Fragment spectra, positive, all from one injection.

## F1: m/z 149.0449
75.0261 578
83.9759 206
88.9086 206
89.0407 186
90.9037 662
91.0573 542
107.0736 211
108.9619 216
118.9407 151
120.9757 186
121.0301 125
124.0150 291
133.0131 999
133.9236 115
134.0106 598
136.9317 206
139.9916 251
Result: Ion formula C5H9O5+; adduct and structure open. This scan alone may not settle the call. Some main peaks are unassigned, so the spectrum may be mixed. RT = 2.9 min

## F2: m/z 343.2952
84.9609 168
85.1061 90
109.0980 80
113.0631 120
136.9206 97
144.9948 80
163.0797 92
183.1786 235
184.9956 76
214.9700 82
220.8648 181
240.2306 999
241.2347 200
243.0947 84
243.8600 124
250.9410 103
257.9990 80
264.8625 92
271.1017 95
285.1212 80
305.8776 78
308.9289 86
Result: Ion formula probably C19H39N2O3+. Some main peaks are unassigned, so the spectrum may be mixed. RT = 4.6 min

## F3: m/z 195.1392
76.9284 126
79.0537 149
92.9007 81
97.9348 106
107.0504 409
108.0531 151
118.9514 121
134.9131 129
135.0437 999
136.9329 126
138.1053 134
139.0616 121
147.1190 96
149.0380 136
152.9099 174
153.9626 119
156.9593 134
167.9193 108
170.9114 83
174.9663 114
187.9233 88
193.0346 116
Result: Ion formula probably C12H19O2+. This scan alone may not settle the call. Some main peaks are unassigned, so the spectrum may be mixed. RT = 4.7 min

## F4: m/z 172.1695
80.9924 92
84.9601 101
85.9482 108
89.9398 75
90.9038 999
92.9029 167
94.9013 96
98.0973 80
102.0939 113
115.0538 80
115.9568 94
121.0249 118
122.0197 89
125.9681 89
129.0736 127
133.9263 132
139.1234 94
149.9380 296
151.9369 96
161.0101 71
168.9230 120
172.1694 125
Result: Ion formula probably C10H22NO+. The call may need more than this one scan. Some main peaks are unassigned, so the spectrum may be mixed. RT = 5.0 min

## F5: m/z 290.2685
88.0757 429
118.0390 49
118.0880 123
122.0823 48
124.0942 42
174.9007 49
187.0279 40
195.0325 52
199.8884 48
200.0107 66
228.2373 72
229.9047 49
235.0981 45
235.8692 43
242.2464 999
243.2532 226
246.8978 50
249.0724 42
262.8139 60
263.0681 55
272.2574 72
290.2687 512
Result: Ion formula C16H36NO3+; adduct and structure open. This scan alone may not settle the call. (p = 0.97). RT = 4.5 min

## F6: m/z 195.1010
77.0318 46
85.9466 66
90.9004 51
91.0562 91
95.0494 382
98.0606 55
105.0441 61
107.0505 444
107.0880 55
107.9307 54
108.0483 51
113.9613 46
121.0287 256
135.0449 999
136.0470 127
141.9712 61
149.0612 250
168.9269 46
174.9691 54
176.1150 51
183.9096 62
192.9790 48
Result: Likely formula C11H14O3 ([M+H]+, ion C11H15O3+). This scan alone may not settle the call. (p = 0.74). RT = 5.5 min

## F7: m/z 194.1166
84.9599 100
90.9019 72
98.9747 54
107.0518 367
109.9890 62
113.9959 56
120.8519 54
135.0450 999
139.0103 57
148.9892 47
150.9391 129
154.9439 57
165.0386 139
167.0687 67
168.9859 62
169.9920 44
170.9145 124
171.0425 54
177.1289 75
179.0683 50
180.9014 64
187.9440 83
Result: Ion formula C11H16NO2+; adduct and structure open. This scan alone may not settle the call. (p = 0.96). RT = 4.4 min

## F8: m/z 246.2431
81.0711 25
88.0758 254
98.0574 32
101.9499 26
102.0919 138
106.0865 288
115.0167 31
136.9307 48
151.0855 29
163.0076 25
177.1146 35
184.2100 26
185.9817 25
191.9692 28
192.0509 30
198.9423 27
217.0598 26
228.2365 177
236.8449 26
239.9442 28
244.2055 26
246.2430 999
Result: Likely formula C14H31NO2 ([M+H]+, ion C14H32NO2+). This scan alone may not settle the call. (p = 0.84). RT = 3.6 min.
Structure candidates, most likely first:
2-[decyl(2-hydroxyethyl)amino]ethanol, CCCCCCCCCCN(CCO)CCO as [M+H]+: 0.36
Myristic acid, CCCCCCCCCCCCCC(=O)O as [M+NH4]+: 0.14
something else: 0.50

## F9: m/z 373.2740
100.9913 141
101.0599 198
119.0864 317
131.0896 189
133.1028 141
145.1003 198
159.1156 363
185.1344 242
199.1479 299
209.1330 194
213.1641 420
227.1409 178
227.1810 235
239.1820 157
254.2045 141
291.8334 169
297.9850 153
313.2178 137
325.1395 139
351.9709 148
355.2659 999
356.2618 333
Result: Ion formula C24H37O3+; adduct and structure open. Some main peaks are unassigned, so the spectrum may be mixed. RT = 4.9 min

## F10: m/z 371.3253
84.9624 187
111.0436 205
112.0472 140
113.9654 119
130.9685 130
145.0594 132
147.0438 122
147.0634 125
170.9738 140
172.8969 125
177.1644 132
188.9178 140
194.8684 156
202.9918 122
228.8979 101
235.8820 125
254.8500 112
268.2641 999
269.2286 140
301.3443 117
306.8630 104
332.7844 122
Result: Ion formula probably C21H43N2O3+. This scan alone may not settle the call. Some main peaks are unassigned, so the spectrum may be mixed. RT = 5.4 min

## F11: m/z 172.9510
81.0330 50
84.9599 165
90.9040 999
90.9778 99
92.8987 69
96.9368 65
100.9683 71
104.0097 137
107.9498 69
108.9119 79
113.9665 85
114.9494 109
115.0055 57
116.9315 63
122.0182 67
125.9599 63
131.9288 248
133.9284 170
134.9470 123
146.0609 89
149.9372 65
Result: Likely inorganic or metal-containing ion. (p = 0.65). RT = 3.9 min

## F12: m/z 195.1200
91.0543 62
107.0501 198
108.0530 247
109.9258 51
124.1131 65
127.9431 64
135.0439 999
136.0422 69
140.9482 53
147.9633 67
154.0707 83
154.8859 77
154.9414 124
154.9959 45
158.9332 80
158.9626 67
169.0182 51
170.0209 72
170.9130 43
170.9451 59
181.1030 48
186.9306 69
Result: By mass alone: 91.0543 C7H7+. No confident formula. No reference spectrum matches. RT = 4.4 min

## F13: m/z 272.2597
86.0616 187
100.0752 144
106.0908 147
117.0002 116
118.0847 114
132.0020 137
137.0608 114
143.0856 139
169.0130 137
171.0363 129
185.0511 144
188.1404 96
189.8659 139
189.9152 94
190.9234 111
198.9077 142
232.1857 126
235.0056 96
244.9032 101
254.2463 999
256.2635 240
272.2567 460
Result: Ion formula C16H34NO2+; adduct and structure open. This scan alone may not settle the call. RT = 4.5 min

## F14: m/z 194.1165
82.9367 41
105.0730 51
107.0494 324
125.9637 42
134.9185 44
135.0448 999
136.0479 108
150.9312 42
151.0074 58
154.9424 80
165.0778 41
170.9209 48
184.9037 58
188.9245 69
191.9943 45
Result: Ion formula C11H16NO2+; adduct and structure open. This scan alone may not settle the call. (p = 0.97). RT = 2.8 min.
Structure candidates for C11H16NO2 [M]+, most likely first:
(4-carboxyphenyl)methyl-trimethylazanium, C[N+](C)(C)Cc1ccc(C(=O)O)cc1: 0.24
something else: 0.76

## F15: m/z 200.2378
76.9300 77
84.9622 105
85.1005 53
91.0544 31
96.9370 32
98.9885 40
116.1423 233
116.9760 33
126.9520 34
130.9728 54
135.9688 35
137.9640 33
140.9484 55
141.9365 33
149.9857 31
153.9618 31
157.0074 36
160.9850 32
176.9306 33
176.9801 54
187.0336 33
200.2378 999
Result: Ion formula probably C13H30N+. RT = 3.8 min

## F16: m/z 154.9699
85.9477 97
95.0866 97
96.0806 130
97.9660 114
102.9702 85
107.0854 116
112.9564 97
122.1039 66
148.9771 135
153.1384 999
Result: No confident formula. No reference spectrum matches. RT = 3.6 min

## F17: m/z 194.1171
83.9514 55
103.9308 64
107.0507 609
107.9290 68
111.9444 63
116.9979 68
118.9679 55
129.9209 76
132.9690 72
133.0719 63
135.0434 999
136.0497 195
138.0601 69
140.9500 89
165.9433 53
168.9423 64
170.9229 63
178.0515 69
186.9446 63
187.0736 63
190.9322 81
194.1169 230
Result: Neutral losses: C3H9N to 135.0434. Ion formula probably C11H16NO2+. This scan alone may not settle the call. (p = 0.90). RT = 5.0 min

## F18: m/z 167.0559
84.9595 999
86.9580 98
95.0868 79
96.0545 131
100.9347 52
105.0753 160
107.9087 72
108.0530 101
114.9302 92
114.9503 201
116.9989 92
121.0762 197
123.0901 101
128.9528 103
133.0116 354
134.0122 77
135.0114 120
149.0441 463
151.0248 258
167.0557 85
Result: Ion formula probably C5H11O6+. This scan alone may not settle the call. Some main peaks are unassigned, so the spectrum may be mixed. RT = 2.9 min

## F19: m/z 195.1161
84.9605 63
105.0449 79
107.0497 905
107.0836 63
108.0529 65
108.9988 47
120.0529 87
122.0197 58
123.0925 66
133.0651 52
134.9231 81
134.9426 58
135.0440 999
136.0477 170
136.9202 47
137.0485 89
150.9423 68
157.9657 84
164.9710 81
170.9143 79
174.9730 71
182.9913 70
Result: No confident formula. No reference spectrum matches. RT = 3.7 min

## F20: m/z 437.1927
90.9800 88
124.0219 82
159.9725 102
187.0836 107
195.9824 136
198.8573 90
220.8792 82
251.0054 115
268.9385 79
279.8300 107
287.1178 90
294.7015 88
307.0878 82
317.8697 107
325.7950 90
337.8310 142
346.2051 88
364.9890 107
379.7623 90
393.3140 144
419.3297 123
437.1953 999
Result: Ion formula probably C24H30NaO6+. This scan alone may not settle the call. Some main peaks are unassigned, so the spectrum may be mixed. RT = 5.5 min

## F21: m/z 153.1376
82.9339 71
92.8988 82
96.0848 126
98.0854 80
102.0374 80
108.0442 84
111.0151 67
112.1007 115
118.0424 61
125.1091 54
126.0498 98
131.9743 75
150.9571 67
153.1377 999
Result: Ion formula probably C9H17N2+. This scan alone may not settle the call. RT = 4.6 min

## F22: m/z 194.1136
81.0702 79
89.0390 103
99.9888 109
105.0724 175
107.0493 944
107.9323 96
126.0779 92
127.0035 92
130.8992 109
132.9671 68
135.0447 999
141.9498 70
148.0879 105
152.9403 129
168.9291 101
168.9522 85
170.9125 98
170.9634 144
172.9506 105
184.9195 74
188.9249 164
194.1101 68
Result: By mass alone: 81.0702 C6H9+. No confident formula. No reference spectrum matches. RT = 3.8 min

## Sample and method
MS platform: maXis
Study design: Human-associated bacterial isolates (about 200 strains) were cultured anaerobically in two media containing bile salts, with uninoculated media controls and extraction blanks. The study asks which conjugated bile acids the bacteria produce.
This injection: method: polar C18 reverse phase, positive ESI, maXis Q-ToF; run type: blank
Data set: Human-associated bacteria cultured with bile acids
